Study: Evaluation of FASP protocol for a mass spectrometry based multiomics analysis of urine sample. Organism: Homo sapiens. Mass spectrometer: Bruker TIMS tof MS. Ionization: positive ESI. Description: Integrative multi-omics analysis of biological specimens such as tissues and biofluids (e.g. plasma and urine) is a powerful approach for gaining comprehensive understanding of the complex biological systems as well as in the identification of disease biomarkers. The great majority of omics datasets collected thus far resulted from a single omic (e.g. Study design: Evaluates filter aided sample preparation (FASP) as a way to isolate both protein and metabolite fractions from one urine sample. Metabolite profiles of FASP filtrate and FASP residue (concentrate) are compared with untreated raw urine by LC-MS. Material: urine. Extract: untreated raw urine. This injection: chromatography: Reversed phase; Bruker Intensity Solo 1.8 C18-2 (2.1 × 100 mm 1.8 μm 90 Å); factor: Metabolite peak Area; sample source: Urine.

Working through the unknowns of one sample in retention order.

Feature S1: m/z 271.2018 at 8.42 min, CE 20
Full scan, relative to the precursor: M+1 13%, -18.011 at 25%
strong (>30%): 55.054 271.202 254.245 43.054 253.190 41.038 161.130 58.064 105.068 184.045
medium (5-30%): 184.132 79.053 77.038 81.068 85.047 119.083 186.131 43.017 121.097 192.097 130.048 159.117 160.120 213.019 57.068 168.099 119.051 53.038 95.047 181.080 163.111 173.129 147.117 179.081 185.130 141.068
Neutral losses: H2O to 253.190. Small ions: 58.064 C3H8N+, 57.068 C4H9+, 55.054 C4H7+, 43.054 C3H7+, 43.017 C2H3O+, 41.038 C3H5+.

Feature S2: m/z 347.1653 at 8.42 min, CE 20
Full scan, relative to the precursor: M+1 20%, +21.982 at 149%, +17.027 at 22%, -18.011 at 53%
strong (>30%): 107.084 [C8H11+] 141.017 [C6H5O4+] 41.039 [C3H5+] 135.115 [C10H15+] 153.125 [C10H17O+ (loss of C6H10O7)] 61.039 43.054 [C3H7+] 159.028 [C6H7O5+ (loss of C10H20O3)] 43.017 [C2H3O+] 55.054 [C4H7+] 123.113 96.087 45.033 [C2H5O+] 330.170 81.069 [C6H9+]
medium (5-30%): 68.056 57.032 [C3H5O+] 161.092 117.063 79.055 [C6H7+] 247.135 331.223 293.137 [C16H21O5+ (loss of 3 H2O)] 43.061 46.065 155.103 232.151 312.215 69.070 [C5H9+] 103.052 311.149 [C16H23O6+ (loss of 2 H2O)] 159.089 111.078 165.070 [C13H9+ (loss of C3H18O8)] 220.163 57.068 [C4H9+]
Tentative composition C16H27O8+. A better scan would help confirm this.

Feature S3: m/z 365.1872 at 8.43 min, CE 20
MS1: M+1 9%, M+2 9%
strong (>30%): 219.084 [C10H19OS2+ (loss of C6H14N2O2)] 365.188 [precursor] 317.184 123.078 [C8H11O+] 135.114 254.154 [C14H24NOS+ (loss of C2H9NO2S)] 55.054 [C4H7+] 84.080 [C5H10N+] 61.010 [C2H5S+] 153.126 [C10H17O+]
medium (5-30%): 67.053 [C5H7+] 61.038 171.079 [C12H11O+ (loss of C4H22N2O2S2)] 56.049 [C3H6N+] 43.017 [C2H3O+] 107.086 [C8H11+] 85.084 268.176 81.069 [C6H9+] 221.077 [C8H17N2OS2+ (loss of C8H16O2)] 160.117 270.187 [C15H28NOS+ (loss of CH5NO2S)] 147.113 [C6H15N2O2+] 284.014 302.130 93.069 [C7H9+] 57.051 94.063 [C6H8N+] 95.084 [C7H11+] 302.153 57.032 [C3H5O+] 129.067 [C10H9+] 85.029 [C4H5O2+] 192.049 [C7H14NOS2+ (loss of C9H19NO2)] 130.062 71.013 [C3H3O2+]
C16H33N2O3S2+; most likely C16H32N2O3S2 as [M+H]+. No structure assigned. A better scan would help confirm this.
Chance of each structure for C16H32N2O3S2 [M+H]+: CSCCC(CCCCC(=O)NCCCCC(N)C(=O)O)SC (in silico), p=0.13; other, p=0.87

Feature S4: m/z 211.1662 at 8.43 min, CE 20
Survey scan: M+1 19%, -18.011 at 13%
strong (>30%): 55.053 [C4H7+ (loss of C9H16O2)] 41.040 [C3H5+ (loss of C10H18O2)] 53.038 [C4H5+ (loss of C9H18O2)] 57.034 [C3H5O+ (loss of C10H18O)] 107.046
medium (5-30%): 170.093 105.044 137.038 43.056 [C3H7+ (loss of C10H16O2)] 81.069 [C6H9+ (loss of C7H14O2)] 81.032 [C5H5O+ (loss of C8H18O)] 151.109 [C10H15O+ (loss of C3H8O)] 135.115 [C10H15+ (loss of C3H8O2)] 53.047 152.097 69.069 [C5H9+ (loss of C8H14O2)] 74.061 157.100 40.054 47.978 64.899 103.026 140.128 204.958 206.825
Tentative composition C13H23O2+. A better scan would help confirm this.
Chance of each structure for C13H22O2 [M+H]+: Neryl propionate, CCC(=O)OCC=C(C)CCC=C(C)C, p=0.17; Citral propylene glycol acetal, CC(C)=CCCC(C)=CC1OCC(C)O1, p=0.06; other, p=0.77

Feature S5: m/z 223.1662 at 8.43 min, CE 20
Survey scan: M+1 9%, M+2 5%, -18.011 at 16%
strong (>30%): 53.038 [C4H5+ (loss of C10H18O2)] 43.054 [C3H7+ (loss of C11H16O2)] 105.069 [C8H9+ (loss of C6H14O2)] 41.038 [C3H5+ (loss of C11H18O2)] 43.017 [C2H3O+ (loss of C12H20O)] 137.075 165.126 [C11H17O+ (loss of C3H6O)] 162.101 67.055 [C5H7+ (loss of C9H16O2)] 135.042
medium (5-30%): 139.001 159.079 169.015 209.130 109.099 55.055 [C4H7+ (loss of C10H16O2)] 138.097 67.050 93.069 [C7H9+ (loss of C7H14O2)] 79.054 [C6H7+ (loss of C8H16O2)] 70.981 75.897 110.046 155.094 168.058 171.890 183.129 197.025 198.126 213.184
Tentative composition C14H23O2+. A better scan would help confirm this.

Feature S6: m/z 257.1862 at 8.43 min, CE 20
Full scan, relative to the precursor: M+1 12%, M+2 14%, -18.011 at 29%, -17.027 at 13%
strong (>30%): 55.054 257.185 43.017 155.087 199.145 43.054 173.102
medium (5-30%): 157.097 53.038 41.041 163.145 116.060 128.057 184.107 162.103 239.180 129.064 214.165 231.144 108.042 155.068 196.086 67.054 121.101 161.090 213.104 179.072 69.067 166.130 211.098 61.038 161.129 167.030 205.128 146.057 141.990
Small ions: 55.054 C4H7+, 43.054 C3H7+, 43.017 C2H3O+.

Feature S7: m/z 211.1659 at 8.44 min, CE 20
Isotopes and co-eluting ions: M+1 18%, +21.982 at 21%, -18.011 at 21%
strong (>30%): 53.038 [C4H5+ (loss of C9H18O2)] 55.056 [C4H7+ (loss of C9H16O2)] 128.057 43.025 43.053 [C3H7+ (loss of C10H16O2)] 68.996 [C3HO2+ (loss of C10H22)] 55.025 67.054 [C5H7+ (loss of C8H16O2)] 43.018 [C2H3O+ (loss of C11H20O)] 41.038 [C3H5+ (loss of C10H18O2)] 177.069 183.116 81.068 [C6H9+ (loss of C7H14O2)] 189.069
medium (5-30%): 44.020 152.062 185.096 195.075 83.048 [C5H7O+ (loss of C8H16O)] 157.062 48.020 134.836 152.863 164.945
The ion is C13H23O2+. A better scan would help confirm this.
Chance of each structure for C13H22O2 [M+H]+: Neryl propionate, CCC(=O)OCC=C(C)CCC=C(C)C, p=0.14; C=C(C)C(=O)OC1CC(C)CC(C)(C)C1, p=0.06; [(2Z)-3,7-dimethylocta-2,7-dienyl] propanoate, C=C(C)CCCC(C)=CCOC(=O)CC, p=0.04; other, p=0.76

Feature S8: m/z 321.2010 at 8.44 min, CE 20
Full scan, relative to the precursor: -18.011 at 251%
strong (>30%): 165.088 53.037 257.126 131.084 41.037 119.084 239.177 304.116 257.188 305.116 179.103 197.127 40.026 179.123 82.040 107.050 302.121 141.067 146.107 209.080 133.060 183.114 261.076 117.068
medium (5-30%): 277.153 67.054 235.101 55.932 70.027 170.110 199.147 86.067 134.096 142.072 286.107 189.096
Tentative composition C19H29O4+. A better scan would help confirm this. Some main peaks are unassigned, so the spectrum may be mixed.

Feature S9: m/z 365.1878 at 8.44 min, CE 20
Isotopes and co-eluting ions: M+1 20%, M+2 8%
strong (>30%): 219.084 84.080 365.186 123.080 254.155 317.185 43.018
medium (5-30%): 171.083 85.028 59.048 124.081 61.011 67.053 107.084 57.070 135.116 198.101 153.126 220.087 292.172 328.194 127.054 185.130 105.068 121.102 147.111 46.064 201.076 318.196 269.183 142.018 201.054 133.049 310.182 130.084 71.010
Candidate ion formulas, none certain: C19H29N2O3S+ (92% of fragment height). Neutral losses: CH4S to 317.185. Small ions: 121.102 C9H13+, 84.080 C5H10N+, 59.048 C3H7O+, 57.070 C4H9+, 46.064 C2H8N+, 43.018 C2H3O+.

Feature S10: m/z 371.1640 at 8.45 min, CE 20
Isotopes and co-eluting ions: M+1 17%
strong (>30%): 81.068 [C6H9+] 53.038 [C4H5+] 149.130 57.069 [C4H9+] 67.053 [C5H7+] 71.012 [C3H3O2+] 177.162 [C13H21+ (loss of C5H6O8)] 93.067 179.071 [C10H11O3+ (loss of C8H16O5)] 82.074 189.053 [C11H9O3+ (loss of C7H18O5)] 43.018 [C2H3O+] 147.116 [C11H15+] 43.054 [C3H7+] 231.055 173.010 84.076 164.116 87.042 [C4H7O2+] 327.201 136.074 159.028 [C6H7O5+] 135.088 224.092 165.089 [C10H13O2+] 97.026 [C5H5O2+] 159.113 227.152 122.024 197.148 201.157 117.054 [C5H9O3+] 179.104 352.173
medium (5-30%): 194.113 291.148
Tentative composition C18H27O8+. This ion alone may not settle the call.

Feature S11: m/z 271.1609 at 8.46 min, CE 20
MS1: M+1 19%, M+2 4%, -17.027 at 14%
strong (>30%): 55.053 [C4H7+]
medium (5-30%): 130.048 [C5H8NO3+ (loss of C8H15NO)] 84.044 [C4H6NO+ (loss of C9H17NO3)] 56.049 [C3H6N+] 41.038 [C3H5+] 147.074 97.100 [C7H13+ (loss of C6H10N2O4)] 69.033 [C4H5O+] 125.094 [C8H13O+ (loss of C5H10N2O3)] 142.119 44.013 [CH2NO+] 253.191 101.069 [C4H9N2O+ (loss of C9H14O3)] 83.060 [C4H7N2+ (loss of C9H16O4)] 81.069 [C6H9+ (loss of C7H14N2O4)] 129.065 [C5H9N2O2+ (loss of C8H14O2)] 147.111 [C6H15N2O2+ (loss of C7H8O2)] 131.051 43.017 [C2H3O+] 61.039 69.069 [C5H9+] 85.046
weak (<5%): 55.018 [C3H3O+] 79.054 [C6H7+ (loss of C7H16N2O4)] 51.023 [C4H3+] 152.060 54.009 131.082 [C5H11N2O2+ (loss of C8H12O2)] 67.062 93.067 53.038 144.050 105.068 137.132 130.069 54.954
Tentatively the lipid FA 8:1 amide of glutamine (C13H22N2O4, [M+H]+).

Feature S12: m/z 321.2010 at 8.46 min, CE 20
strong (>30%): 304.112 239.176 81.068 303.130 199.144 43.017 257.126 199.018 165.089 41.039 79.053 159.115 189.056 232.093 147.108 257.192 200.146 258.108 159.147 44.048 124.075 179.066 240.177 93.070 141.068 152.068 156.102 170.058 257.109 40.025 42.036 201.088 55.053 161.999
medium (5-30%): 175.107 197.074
Tentative composition C19H29O4+. A better scan would help confirm this. Some main peaks are unassigned, so the spectrum may be mixed. The spectrum may be mixed.

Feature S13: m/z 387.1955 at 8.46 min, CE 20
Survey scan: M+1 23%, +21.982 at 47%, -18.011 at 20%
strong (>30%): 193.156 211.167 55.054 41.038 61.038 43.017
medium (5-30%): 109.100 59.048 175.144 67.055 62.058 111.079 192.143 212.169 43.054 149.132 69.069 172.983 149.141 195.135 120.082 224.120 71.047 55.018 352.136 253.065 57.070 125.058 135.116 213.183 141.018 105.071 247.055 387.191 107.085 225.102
Candidate ion formulas, none certain: C15H27N6O6+ (96% of fragment height). Neutral losses: C6H8O6 to 211.167. Small ions: 149.141 C5H17N4O+, 69.069 C5H9+, 67.055 C5H7+, 62.058 C2H8NO+, 59.048 C3H7O+, 57.070 C4H9+, 55.054 C4H7+, 55.018 C3H3O+, 43.054 C3H7+, 43.017 C2H3O+, 41.038 C3H5+.

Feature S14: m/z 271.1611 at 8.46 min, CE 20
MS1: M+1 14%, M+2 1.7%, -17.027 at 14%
strong (>30%): 55.053 [C4H7+] 130.048 [C5H8NO3+ (loss of C8H15NO)]
medium (5-30%): 41.038 [C3H5+] 147.074 [C5H11N2O3+ (loss of C8H12O)] 84.044 [C4H6NO+ (loss of C9H17NO3)] 142.120 56.048 [C3H6N+] 55.018 [C3H3O+] 129.064 [C5H9N2O2+ (loss of C8H14O2)] 45.034 [C2H5O+] 42.043 101.068 69.033 [C4H5O+] 83.082
weak (<5%): 69.069 [C5H9+] 81.070 [C6H9+ (loss of C7H14N2O4)] 125.094 [C8H13O+ (loss of C5H10N2O3)] 67.053 83.060 105.065 43.017 155.084 166.120 212.148 79.052 253.154 225.159 43.054 82.071 188.137 127.051 57.052 97.098 133.072 53.001 57.034
Tentatively the lipid FA 8:1 amide of glutamine (C13H22N2O4, [M+H]+).

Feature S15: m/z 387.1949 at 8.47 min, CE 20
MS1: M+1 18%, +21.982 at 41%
strong (>30%): 211.166 [C13H23O2+ (loss of C6H8O6)] 55.054 [C4H7+] 43.018 [C2H3O+] 61.039 175.145 [C13H19+] 193.156 [C13H21O+ (loss of C6H10O7)] 135.115 [C10H15+] 149.132 [C11H17+] 57.032 [C3H5O+] 119.084 [C9H11+]
medium (5-30%): 85.026 71.047 107.084 [C8H11+] 212.169 164.102 194.161 137.095 [C9H13O+] 147.114 [C11H15+] 67.053 [C5H7+] 111.077 133.100 [C10H13+] 224.128 123.080 [C8H11O+] 212.183 195.045 [C13H7O2+ (loss of C6H24O6)] 158.074 121.100 [C9H13+] 121.064 [C8H9O+] 136.118 211.127 138.100 141.018 [C6H5O4+] 353.102 57.068 [C4H9+] 109.100 [C8H13+] 159.026 [C6H7O5+]
The ion is C19H31O8+. A better scan would help confirm this.

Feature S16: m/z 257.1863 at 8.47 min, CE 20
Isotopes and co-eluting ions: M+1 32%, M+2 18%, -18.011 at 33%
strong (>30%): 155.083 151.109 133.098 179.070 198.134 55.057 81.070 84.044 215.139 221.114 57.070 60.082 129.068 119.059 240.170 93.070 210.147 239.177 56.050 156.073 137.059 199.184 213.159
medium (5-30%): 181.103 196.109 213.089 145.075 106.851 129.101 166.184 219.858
Candidate ion formulas, none certain: C13H25N2O3+ (64% of fragment height). Neutral losses: H2O to 239.177, C3H6 to 215.139. Small ions: 93.070 C7H9+, 81.070 C6H9+, 60.082 C3H10N+, 57.070 C4H9+, 56.050 C3H6N+.
